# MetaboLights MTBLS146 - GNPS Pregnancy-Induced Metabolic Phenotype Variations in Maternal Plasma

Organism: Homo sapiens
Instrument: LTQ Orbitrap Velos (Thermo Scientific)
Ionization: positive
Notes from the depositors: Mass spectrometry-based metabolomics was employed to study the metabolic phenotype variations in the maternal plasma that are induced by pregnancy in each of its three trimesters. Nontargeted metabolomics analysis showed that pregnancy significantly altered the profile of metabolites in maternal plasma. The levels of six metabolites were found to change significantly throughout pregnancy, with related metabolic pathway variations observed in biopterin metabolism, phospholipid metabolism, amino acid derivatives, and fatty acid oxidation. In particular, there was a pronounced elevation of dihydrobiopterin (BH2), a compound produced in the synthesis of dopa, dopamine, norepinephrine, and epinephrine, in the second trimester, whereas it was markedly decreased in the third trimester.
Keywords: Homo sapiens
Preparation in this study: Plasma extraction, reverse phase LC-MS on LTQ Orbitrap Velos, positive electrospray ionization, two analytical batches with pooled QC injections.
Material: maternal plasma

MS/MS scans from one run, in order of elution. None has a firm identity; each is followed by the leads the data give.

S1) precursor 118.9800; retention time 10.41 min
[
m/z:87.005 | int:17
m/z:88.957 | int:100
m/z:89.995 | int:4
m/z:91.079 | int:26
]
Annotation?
Likely inorganic or metal-containing ion. A better scan would help confirm this.

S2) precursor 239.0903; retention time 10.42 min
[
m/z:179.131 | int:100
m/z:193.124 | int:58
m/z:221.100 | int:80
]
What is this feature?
Ion formula probably C12H15O5+. A better scan would help confirm this. Some main peaks are unassigned, so the spectrum may be mixed.

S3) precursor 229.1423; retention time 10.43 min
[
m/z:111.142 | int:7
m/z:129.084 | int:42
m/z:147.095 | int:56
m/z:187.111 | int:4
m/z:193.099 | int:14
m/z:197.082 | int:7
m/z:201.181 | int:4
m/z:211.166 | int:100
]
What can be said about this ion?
Ion formula probably C12H21O4+. A better scan would help confirm this. Some main peaks are unassigned, so the spectrum may be mixed.

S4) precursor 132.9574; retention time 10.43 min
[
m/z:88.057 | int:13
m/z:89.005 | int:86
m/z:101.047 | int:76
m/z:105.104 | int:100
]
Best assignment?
Likely inorganic or metal-containing ion. A better scan would help confirm this.

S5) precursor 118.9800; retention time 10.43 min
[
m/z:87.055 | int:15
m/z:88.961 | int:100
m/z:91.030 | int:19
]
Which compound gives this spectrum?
Likely inorganic or metal-containing ion. A better scan would help confirm this.

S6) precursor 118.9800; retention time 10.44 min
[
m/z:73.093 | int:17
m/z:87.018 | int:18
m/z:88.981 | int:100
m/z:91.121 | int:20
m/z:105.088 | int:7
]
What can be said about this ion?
Likely inorganic or metal-containing ion.

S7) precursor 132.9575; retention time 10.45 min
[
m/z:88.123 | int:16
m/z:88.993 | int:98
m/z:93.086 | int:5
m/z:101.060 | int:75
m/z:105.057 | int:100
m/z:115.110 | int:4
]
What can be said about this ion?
Likely inorganic or metal-containing ion. A better scan would help confirm this.

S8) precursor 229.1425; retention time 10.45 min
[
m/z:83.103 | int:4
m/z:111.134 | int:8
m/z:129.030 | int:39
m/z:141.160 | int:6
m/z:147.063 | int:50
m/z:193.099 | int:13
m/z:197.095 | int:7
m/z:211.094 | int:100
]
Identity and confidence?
Ion formula C12H21O4+; adduct and structure open. A better scan would help confirm this. Some main peaks are unassigned, so the spectrum may be mixed.

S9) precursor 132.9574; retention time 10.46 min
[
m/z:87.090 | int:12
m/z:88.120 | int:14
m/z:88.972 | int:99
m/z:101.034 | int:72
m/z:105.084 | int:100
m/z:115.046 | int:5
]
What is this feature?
Likely inorganic or metal-containing ion. A better scan would help confirm this.

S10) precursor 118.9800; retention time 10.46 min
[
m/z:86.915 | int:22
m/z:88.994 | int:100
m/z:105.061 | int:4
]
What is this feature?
Likely inorganic or metal-containing ion. A better scan would help confirm this.

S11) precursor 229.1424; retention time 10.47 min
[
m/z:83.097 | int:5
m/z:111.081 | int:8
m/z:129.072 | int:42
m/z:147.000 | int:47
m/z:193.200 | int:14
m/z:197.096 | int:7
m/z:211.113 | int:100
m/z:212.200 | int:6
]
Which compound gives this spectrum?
Ion formula C12H21O4+; adduct and structure open. A better scan would help confirm this. Some main peaks are unassigned, so the spectrum may be mixed.

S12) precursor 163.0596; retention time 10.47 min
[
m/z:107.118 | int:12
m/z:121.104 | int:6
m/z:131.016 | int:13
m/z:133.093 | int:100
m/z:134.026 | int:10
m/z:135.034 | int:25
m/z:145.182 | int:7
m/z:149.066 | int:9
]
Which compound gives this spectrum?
Ion formula probably C6H11O5+. A better scan would help confirm this. Some main peaks are unassigned, so the spectrum may be mixed.

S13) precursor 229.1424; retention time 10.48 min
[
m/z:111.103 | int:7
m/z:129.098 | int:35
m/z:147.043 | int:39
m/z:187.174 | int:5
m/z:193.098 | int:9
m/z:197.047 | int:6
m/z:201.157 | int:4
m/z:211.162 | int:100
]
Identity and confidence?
Ion formula probably C12H21O4+. A better scan would help confirm this. Some main peaks are unassigned, so the spectrum may be mixed.

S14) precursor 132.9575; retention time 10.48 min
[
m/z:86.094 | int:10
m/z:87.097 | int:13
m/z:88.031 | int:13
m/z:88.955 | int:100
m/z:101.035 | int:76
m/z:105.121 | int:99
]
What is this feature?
Likely inorganic or metal-containing ion. A better scan would help confirm this.

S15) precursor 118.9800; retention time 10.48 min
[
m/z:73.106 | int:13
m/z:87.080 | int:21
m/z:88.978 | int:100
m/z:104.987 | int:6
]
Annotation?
Likely inorganic or metal-containing ion. A better scan would help confirm this.
